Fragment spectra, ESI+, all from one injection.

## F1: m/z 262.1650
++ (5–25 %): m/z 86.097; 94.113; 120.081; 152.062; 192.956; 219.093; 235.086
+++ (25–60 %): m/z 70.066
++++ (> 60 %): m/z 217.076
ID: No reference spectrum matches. Formula: undetermined. By mass alone: 86.097 C5H12N+, 70.066 C4H8N+. RT = 2.1 min

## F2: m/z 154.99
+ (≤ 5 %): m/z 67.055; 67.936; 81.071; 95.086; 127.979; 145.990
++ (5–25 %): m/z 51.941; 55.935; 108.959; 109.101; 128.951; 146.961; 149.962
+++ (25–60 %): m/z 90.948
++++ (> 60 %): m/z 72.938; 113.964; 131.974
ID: Likely inorganic or metal-containing ion. RT = 2.3 min

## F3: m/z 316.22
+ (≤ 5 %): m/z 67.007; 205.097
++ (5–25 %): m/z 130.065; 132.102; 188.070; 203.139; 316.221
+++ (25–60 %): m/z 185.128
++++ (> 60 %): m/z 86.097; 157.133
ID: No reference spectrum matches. Formula: undetermined. By mass alone: 132.102 C6H14NO2+, 86.097 C5H12N+. RT = 2.2 min

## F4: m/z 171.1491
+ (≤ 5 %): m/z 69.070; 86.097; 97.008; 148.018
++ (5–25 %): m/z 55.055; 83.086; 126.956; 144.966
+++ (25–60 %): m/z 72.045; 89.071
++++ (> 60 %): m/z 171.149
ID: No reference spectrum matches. Formula: undetermined. By mass alone: 89.071 C3H9N2O+, 83.086 C6H11+. RT = 2.3 min

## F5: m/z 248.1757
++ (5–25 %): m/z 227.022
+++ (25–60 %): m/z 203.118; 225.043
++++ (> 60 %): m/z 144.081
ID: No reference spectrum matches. Formula: undetermined. By mass alone: 144.081 C10H10N+. RT = 2.4 min

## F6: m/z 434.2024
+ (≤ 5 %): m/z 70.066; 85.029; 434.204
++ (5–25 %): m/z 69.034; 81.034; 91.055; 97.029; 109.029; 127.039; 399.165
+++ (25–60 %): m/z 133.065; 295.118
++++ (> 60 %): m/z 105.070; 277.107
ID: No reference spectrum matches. Formula: undetermined. By mass alone: 127.039 C6H7O3+, 109.029 C6H5O2+, 105.070 C8H9+, 97.029 C5H5O2+, 91.055 C7H7+, 81.034 C5H5O+. RT = 2.1 min

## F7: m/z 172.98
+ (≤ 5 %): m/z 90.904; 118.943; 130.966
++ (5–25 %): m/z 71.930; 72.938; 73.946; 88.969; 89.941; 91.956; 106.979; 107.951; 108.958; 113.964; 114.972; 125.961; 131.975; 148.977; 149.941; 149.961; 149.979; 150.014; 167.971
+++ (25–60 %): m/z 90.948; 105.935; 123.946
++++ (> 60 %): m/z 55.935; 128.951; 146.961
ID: Likely inorganic or metal-containing ion. RT = 2.3 min

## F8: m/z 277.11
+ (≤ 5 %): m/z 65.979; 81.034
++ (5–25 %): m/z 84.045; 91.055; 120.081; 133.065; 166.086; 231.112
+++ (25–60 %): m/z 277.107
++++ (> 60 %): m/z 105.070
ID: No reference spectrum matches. Formula: undetermined. By mass alone: 133.065 C9H9O+, 120.081 C8H10N+, 105.070 C8H9+, 91.055 C7H7+. RT = 2.1 min

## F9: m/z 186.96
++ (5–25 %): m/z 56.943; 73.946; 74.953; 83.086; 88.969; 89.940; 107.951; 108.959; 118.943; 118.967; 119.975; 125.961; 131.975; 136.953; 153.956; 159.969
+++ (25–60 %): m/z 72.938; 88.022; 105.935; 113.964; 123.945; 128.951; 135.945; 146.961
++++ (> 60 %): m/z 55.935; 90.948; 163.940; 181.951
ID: Likely inorganic or metal-containing ion. RT = 2.1 min

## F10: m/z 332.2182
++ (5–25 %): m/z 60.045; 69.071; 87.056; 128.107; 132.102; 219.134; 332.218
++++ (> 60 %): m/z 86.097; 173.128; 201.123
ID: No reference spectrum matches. Formula: undetermined. By mass alone: 173.128 C8H17N2O2+, 132.102 C6H14NO2+, 128.107 C7H14NO+, 87.056 C3H7N2O+, 86.097 C5H12N+. RT = 2.2 min

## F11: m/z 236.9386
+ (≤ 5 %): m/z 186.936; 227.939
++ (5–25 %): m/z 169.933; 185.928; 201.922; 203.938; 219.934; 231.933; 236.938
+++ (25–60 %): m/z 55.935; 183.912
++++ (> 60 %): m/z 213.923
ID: Likely inorganic or metal-containing ion. RT = 2.5 min

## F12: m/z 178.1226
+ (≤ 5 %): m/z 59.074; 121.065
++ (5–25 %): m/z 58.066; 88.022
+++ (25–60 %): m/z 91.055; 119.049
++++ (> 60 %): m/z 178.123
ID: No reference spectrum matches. Formula: undetermined. By mass alone: 121.065 C8H9O+, 91.055 C7H7+. RT = 2.3 min

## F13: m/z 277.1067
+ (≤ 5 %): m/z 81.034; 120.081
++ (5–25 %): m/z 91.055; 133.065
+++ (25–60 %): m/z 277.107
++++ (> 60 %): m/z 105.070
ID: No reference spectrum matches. Formula: undetermined. By mass alone: 105.070 C8H9+, 91.055 C7H7+. RT = 2.1 min

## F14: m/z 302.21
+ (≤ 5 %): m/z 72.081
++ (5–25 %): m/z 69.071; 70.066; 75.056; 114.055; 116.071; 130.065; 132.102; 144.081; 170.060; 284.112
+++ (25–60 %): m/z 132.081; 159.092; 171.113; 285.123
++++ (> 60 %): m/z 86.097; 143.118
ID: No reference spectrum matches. Formula: undetermined. By mass alone: 144.081 C10H10N+, 132.102 C6H14NO2+, 132.081 C9H10N+, 130.065 C9H8N+, 116.071 C5H10NO2+, 114.055 C5H8NO2+, 86.097 C5H12N+. RT = 2.0 min

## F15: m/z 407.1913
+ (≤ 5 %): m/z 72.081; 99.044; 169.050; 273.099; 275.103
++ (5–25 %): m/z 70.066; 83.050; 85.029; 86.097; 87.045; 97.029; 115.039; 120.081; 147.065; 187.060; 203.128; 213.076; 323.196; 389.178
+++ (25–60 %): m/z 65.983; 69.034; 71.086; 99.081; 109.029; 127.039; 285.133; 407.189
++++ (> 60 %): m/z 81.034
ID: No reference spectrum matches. Formula: undetermined. By mass alone: 147.065 C6H11O4+, 127.039 C6H7O3+, 120.081 C8H10N+, 115.039 C5H7O3+, 109.029 C6H5O2+, 99.081 C6H11O+, 97.029 C5H5O2+, 87.045 C4H7O2+, 86.097 C5H12N+, 85.029 C4H5O2+, 83.050 C5H7O+. RT = 2.2 min

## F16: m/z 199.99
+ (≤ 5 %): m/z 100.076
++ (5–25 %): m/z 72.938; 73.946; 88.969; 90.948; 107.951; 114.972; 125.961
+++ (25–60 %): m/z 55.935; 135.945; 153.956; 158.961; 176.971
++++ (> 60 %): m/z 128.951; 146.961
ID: Likely inorganic or metal-containing ion. RT = 2.2 min

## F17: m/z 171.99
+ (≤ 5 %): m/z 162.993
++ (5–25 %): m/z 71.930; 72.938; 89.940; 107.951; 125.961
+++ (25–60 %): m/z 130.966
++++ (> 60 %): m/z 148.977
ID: Likely inorganic or metal-containing ion. RT = 2.4 min

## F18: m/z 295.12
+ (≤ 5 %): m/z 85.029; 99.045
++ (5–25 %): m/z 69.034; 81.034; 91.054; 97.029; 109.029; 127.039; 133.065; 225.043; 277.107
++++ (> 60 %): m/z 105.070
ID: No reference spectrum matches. Formula: undetermined. By mass alone: 109.029 C6H5O2+, 105.070 C8H9+, 97.029 C5H5O2+, 91.054 C7H7+. RT = 2.1 min

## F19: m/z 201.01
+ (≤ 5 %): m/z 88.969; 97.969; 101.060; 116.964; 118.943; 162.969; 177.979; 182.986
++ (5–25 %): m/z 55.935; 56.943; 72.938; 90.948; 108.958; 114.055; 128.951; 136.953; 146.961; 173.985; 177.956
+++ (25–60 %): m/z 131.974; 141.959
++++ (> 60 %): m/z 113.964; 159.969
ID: Likely inorganic or metal-containing ion. RT = 2.5 min

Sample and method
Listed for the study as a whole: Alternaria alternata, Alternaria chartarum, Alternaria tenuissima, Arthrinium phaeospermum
Acquired on: Q Exactive Plus
Preparation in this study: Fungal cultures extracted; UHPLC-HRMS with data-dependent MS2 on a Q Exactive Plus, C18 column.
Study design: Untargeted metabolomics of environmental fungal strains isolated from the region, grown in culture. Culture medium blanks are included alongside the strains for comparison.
Method: UHPLC-HRMS ddMS2 C18 Q Exactive Plus
Project: environmental fungi dataset 01
Accession: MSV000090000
